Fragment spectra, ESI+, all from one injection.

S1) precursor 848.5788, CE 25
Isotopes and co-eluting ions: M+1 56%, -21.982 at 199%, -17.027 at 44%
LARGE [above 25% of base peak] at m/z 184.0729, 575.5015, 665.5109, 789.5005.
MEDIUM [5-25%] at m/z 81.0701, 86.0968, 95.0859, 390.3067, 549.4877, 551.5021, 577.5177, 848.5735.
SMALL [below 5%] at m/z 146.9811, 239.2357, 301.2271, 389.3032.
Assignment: A weak lead: PC 40:7;O, C48H82NO9P, [M+H]+. This spectrum alone may not be enough to confirm it. (p = 0.52). RT 418 s.

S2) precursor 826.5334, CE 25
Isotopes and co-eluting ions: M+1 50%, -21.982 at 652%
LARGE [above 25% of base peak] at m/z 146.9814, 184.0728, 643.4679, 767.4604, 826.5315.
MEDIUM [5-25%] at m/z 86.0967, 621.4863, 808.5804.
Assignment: Ion formula C46H78NNaO8P+; adduct and structure open. A better scan would help confirm this. (p = 0.97). RT 419 s.

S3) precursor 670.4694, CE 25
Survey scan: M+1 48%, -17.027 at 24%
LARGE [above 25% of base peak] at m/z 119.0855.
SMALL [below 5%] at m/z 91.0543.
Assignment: Main product ions: 119.0855 C9H11+, 91.0543 C7H7+. Best ion formula, uncertain: C40H64NO7+. (p = 0.77). RT 421 s.

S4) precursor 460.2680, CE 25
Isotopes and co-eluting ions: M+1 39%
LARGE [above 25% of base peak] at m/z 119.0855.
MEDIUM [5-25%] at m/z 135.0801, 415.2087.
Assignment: Formula candidates: C26H38NO6+, score 0.78. Fragments with one fitting formula: 119.0855 C9H11+. RT 422 s.

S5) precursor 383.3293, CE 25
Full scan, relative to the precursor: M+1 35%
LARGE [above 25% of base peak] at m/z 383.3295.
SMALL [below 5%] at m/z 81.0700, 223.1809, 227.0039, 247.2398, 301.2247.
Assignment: Ion formula C27H43O+; adduct and structure open. A better scan would help confirm this. RT 422 s.

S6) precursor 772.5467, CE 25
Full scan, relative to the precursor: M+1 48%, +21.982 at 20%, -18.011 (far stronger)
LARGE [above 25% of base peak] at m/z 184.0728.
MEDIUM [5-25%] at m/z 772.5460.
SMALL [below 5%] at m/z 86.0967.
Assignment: Fragment formulas: 184.0728 C5H15NO4P+, 86.0967 C5H12N+. Likely the lipid PC 34:3;O (C42H78NO9P, [M+H]+). (p = 0.87). RT 423 s.

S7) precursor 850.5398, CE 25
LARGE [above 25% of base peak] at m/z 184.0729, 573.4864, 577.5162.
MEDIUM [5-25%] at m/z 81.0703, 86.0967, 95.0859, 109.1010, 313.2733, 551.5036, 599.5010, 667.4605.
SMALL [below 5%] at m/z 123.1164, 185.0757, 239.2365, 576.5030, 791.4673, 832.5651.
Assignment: Best ion formula, uncertain: C43H81NO13P+. This ion alone may not settle the call. (p = 0.74) The spectrum may be mixed. RT 423 s.

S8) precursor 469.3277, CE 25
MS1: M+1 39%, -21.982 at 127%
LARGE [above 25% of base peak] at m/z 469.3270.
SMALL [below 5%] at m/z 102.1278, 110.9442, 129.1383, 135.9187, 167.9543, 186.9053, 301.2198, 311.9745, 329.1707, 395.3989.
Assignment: Ion formula C28H46NaO4+; adduct and structure open. This ion alone may not settle the call. RT 424 s.

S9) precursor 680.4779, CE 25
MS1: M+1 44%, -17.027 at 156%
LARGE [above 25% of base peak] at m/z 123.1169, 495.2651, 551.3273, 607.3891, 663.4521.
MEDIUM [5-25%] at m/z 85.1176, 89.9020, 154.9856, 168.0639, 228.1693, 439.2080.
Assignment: Main product ions: 663.4521 C42H64O4P+, 551.3273 C34H48O4P+, 495.2651 C30H40O4P+, 123.1169 C9H15+. Likely Tris(2,4-di-tert-butylphenyl)phosphate, CC(C)(C)c1ccc(OP(=O)(Oc2ccc(C(C)(C)C)cc2C(C)(C)C)Oc2ccc(C(C)(C)C)cc2C(C)(C)C)c(C(C)(C)C)c1 or a close isomer (C42H63O4P, [M+NH4]+). (p = 0.75). RT 425 s.
Candidates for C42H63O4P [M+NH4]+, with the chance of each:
  Tris(2,4-di-tert-butylphenyl)phosphate, CC(C)(C)c1ccc(OP(=O)(Oc2ccc(C(C)(C)C)cc2C(C)(C)C)Oc2ccc(C(C)(C)C)cc2C(C)(C)C)c(C(C)(C)C)c1 (35%)
  tris(3,5-ditert-butylphenyl) phosphate, CC(C)(C)c1cc(OP(=O)(Oc2cc(C(C)(C)C)cc(C(C)(C)C)c2)Oc2cc(C(C)(C)C)cc(C(C)(C)C)c2)cc(C(C)(C)C)c1 (4%)
  not listed (61%)

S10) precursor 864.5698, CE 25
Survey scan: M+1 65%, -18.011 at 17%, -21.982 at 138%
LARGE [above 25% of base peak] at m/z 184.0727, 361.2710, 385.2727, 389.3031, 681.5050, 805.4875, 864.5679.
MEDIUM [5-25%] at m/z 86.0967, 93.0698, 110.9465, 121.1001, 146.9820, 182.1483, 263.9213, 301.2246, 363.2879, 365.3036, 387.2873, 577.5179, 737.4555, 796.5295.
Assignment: Assigned ions: 796.5295 C47H75NO7P+, 184.0727 C5H15NO4P+, 86.0967 C5H12N+. C48H83NO10P+; most likely C48H82NO10P as [M+H]+. No structure assigned. Class: Glycerophospholipids. (p = 0.88). RT 425 s.

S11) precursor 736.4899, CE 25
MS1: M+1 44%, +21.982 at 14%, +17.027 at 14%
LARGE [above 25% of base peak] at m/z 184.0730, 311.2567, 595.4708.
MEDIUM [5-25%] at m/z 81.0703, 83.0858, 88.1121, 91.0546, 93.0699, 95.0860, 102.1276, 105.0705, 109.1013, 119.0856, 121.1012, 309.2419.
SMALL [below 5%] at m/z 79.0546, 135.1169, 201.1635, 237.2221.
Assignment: Assigned ions: 184.0730 C5H15NO4P+, 81.0703 C6H9+. Ion formula C41H71NO8P+; adduct and structure open. RT 428 s.

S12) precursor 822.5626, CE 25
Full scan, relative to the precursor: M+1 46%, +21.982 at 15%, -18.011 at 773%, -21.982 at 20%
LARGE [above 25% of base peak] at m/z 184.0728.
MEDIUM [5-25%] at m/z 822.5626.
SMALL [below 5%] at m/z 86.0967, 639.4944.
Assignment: Main product ions: 184.0728 C5H15NO4P+, 86.0967 C5H12N+. C46H81NO9P+; most likely C46H80NO9P as [M+H]+. No structure assigned. Class: Glycerophospholipids. (p = 0.89). RT 428 s.

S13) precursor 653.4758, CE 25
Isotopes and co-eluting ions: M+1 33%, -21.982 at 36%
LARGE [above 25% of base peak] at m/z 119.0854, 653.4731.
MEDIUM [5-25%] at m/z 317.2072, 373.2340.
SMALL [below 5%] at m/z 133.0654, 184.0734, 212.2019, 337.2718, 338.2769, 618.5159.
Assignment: C39H66NaO6+; most likely C39H66O6 as [M+Na]+. No structure assigned. A better scan would help confirm this. (p = 0.82). RT 429 s.

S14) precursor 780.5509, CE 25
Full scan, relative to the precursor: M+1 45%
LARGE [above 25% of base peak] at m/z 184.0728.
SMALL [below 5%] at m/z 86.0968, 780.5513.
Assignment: Best ion formula, uncertain: C42H80NNaO8P+. Class: Glycerophospholipids. This ion alone may not settle the call. (p = 0.88). RT 429 s.

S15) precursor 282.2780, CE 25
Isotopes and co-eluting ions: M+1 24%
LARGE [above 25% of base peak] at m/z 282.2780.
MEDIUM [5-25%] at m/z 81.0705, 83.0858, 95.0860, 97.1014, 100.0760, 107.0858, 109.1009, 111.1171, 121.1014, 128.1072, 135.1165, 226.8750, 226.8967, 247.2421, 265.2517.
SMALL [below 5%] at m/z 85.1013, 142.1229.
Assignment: Main product ions: 247.2421 C18H31+, 97.1014 C7H13+, 95.0860 C7H11+, 83.0858 C6H11+. A weak lead: FA 18:1 amide, C18H35NO, [M+H]+. (p = 0.58). RT 432 s.

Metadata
Species: Mus musculus
Acquired on: Thermo Q Exactive Plus Orbitrap
Sample metadata: method: positive mode, reversed phase C18; treatment: 24 h fasting, no NAC; material: liver; genotype: wild type; chromatography: Reversed phase; ACQUITY UPLC CSH C18 (100 x 2.1mm,1.7um)
Title: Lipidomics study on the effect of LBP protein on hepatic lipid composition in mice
